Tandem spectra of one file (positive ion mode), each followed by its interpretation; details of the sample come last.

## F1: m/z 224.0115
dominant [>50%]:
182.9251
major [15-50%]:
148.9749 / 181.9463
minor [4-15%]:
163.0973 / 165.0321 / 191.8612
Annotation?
Likely inorganic or metal-containing ion. This scan alone may not settle the call. Observed at 1084 s.

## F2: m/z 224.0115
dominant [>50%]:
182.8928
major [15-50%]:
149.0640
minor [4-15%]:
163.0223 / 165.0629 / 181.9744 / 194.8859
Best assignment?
Likely inorganic or metal-containing ion. This scan alone may not settle the call. Observed at 1084 s.

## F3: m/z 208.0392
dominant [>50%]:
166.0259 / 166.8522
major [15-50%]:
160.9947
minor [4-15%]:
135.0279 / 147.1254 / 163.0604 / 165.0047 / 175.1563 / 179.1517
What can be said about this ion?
Likely inorganic or metal-containing ion. This scan alone may not settle the call. Observed at 1085 s.

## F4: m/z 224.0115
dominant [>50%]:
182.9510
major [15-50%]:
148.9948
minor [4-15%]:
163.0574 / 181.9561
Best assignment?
Likely inorganic or metal-containing ion. This scan alone may not settle the call. Observed at 1086 s.

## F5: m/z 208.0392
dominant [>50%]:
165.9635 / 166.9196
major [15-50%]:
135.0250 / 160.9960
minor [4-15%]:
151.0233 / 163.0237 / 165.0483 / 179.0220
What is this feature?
Likely inorganic or metal-containing ion. Observed at 1086 s.

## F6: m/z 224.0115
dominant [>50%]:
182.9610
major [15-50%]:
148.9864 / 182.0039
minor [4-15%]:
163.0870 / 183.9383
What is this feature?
Likely inorganic or metal-containing ion. This scan alone may not settle the call. Observed at 1087 s.

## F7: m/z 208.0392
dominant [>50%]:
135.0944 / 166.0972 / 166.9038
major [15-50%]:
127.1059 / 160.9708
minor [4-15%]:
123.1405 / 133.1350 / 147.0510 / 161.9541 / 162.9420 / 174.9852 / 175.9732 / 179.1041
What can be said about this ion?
Likely inorganic or metal-containing ion. This scan alone may not settle the call. Observed at 1087 s.

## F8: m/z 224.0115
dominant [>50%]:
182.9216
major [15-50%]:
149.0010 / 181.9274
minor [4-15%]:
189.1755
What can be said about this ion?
Likely inorganic or metal-containing ion. This scan alone may not settle the call. Observed at 1088 s.

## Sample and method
Species: Thalassiosira pseudonana
Mass spectrometer: Thermo Scientific LTQ FT Ultra
Sample: method: reverse phase LC, LTQ FT Ultra, ESI positive; extract: 90:10 water:acetonitrile
Project: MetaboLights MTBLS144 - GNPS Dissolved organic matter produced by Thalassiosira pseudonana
Tags: Thalassiosira pseudonana
